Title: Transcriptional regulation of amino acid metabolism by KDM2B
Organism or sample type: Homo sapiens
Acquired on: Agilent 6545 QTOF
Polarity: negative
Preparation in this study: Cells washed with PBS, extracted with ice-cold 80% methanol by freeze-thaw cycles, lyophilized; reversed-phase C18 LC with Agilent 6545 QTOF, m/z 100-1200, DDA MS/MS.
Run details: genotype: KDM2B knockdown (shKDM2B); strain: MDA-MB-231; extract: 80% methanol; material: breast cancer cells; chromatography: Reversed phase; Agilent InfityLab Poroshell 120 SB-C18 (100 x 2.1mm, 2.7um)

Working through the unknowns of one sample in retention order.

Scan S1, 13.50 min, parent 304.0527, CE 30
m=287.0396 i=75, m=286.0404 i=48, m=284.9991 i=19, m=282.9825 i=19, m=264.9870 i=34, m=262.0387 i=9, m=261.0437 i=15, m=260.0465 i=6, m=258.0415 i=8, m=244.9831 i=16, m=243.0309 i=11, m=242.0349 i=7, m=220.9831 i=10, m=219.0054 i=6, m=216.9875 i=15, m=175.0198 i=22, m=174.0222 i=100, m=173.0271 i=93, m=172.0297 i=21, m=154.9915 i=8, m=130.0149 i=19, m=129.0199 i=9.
Losses from the precursor: H2O to 286.0404, HNCO to 261.0437. No formula scored well. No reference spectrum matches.

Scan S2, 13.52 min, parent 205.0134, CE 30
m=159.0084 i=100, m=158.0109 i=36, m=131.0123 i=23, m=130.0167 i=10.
Tentative composition C10H5O5-. Another ion of the same compound would help confirm this. Confidence 0.68.

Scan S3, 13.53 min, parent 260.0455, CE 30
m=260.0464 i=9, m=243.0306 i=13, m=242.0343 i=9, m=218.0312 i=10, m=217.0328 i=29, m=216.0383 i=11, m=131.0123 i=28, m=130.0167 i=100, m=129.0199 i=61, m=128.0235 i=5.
No formula scored well. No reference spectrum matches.

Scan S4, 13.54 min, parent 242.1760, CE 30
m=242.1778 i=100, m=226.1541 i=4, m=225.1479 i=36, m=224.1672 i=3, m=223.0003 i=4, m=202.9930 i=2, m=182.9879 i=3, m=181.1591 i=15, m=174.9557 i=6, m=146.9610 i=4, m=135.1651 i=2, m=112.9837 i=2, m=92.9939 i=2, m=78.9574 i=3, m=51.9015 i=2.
Losses from the precursor: NH3 to 225.1479. Formula candidates: C13H24NO3- (33% of fragment height). The first would be C13H25NO3 as [M-H]-. Under C13H24NO3-: assigned ions: 225.1479 C13H21O3-, 181.1591 C12H21O-. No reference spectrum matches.

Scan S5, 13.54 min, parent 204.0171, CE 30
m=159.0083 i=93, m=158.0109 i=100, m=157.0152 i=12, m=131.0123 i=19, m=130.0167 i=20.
Losses from the precursor: CH2O2 to 158.0109, C2H2O3 to 130.0167. Formula candidates: C5H7N3O4P- (85% of fragment height). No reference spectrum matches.

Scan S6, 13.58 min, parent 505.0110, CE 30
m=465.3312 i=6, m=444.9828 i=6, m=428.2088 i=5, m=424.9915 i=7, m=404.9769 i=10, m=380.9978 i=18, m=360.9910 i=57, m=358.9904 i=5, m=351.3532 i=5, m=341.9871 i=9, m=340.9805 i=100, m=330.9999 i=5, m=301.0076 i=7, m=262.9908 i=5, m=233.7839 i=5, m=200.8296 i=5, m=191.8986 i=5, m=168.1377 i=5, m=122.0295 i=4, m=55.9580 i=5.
Reads as inorganic or metal-containing ion. This scan alone may not settle the call. Confidence 0.78.

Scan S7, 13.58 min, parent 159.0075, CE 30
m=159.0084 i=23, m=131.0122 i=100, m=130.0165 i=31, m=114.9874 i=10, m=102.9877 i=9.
Ion C9H3O3-, likely [M-H]- of C9H4O3; structure open. Confidence 0.84.

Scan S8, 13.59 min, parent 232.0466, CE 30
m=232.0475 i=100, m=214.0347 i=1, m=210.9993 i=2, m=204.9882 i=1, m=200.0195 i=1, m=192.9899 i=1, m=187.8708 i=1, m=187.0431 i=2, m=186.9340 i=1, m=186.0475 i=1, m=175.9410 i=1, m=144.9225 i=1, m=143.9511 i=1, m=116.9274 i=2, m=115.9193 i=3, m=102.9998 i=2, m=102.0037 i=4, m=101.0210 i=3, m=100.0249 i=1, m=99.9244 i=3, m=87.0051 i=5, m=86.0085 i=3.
Losses from the precursor: H2O to 214.0347, CH4O to 200.0195. No formula scored well. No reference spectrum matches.

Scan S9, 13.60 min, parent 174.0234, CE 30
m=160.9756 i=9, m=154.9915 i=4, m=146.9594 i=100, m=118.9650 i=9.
Reads as inorganic or metal-containing ion. Confidence 0.80.

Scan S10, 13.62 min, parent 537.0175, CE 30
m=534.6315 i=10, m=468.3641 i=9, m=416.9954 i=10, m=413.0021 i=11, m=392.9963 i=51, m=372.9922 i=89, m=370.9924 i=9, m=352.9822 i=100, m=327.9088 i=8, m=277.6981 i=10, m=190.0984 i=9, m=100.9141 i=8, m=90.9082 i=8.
Formula candidates: C13H19N2O17P2- (74% of fragment height). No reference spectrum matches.

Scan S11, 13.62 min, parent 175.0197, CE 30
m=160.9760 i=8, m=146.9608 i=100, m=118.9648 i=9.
Reads as inorganic or metal-containing ion. Confidence 0.80.

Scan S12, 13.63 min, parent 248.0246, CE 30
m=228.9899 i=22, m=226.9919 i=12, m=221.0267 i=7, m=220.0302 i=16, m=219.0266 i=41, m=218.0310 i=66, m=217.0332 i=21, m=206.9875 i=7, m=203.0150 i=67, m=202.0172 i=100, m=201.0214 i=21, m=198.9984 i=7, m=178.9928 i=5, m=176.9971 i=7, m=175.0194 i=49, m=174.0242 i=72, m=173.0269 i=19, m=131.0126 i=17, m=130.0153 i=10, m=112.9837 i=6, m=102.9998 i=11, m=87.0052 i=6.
Losses from the precursor: CH2O2 to 202.0172. No formula scored well. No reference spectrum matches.

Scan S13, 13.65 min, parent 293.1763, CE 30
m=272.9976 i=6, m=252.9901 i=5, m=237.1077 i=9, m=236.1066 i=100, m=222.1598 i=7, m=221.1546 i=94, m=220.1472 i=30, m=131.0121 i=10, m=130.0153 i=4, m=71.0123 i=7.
Composition C17H25O4-; not identified further. This scan alone may not settle the call.

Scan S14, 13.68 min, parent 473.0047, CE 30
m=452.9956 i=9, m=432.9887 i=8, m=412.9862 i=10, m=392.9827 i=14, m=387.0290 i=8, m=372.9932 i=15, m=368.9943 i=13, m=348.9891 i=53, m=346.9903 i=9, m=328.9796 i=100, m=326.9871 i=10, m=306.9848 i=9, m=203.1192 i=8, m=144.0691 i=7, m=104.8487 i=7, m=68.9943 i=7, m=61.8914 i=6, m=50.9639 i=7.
Reads as metal adduct ion. Confidence 0.57.

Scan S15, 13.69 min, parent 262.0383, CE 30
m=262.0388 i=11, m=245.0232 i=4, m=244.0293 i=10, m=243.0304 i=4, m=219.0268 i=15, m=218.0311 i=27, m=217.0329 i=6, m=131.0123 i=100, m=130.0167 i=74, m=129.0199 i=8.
Reads as metal adduct ion. Confidence 0.60.

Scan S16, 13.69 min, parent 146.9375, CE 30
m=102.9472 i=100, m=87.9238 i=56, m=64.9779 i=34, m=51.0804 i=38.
Reads as inorganic or metal-containing ion. Confidence 0.65.

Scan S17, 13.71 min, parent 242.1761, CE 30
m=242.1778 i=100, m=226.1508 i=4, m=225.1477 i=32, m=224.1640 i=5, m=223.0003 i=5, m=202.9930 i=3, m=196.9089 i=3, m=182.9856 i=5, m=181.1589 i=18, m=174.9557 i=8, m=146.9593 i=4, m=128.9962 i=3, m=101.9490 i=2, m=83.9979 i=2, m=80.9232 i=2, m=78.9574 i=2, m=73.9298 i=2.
Losses from the precursor: NH3 to 225.1477, H2O to 224.1640. Formula candidates: C13H24NO3- (34% of fragment height). The first would be C13H25NO3 as [M-H]-. Under C13H24NO3-: peaks explained: 225.1477 C13H21O3-, 224.1640 C13H22NO2-, 181.1589 C12H21O-. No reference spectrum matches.

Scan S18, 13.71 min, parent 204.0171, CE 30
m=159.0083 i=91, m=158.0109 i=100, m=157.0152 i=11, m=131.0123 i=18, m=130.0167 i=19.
Losses from the precursor: CH2O2 to 158.0109, C2H2O3 to 130.0167. Formula candidates: C6H7ClN3O3- (76% of fragment height); C5H7N3O4P- (85% of fragment height). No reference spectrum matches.

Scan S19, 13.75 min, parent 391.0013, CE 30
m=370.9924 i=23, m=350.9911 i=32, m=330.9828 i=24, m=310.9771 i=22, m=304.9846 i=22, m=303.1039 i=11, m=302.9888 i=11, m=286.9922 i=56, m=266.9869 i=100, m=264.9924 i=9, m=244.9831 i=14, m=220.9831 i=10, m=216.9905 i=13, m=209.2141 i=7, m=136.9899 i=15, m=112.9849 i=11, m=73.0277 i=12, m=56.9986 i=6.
Losses from the precursor: HF to 370.9924. No formula scored well. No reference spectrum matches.

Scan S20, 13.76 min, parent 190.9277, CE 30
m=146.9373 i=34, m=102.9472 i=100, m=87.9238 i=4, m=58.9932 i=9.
Reads as inorganic or metal-containing ion. Confidence 0.80.

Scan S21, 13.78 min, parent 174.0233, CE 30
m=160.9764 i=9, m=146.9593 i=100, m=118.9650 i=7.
Reads as inorganic or metal-containing ion. Confidence 0.80.

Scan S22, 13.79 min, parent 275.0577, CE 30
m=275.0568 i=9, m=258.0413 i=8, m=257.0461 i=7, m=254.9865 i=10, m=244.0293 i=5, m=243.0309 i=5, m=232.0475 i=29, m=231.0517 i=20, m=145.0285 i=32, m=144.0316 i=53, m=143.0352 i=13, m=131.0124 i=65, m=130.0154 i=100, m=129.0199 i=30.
Likely nickel adduct ion: NiC12H15N3O-. Confidence 0.51.
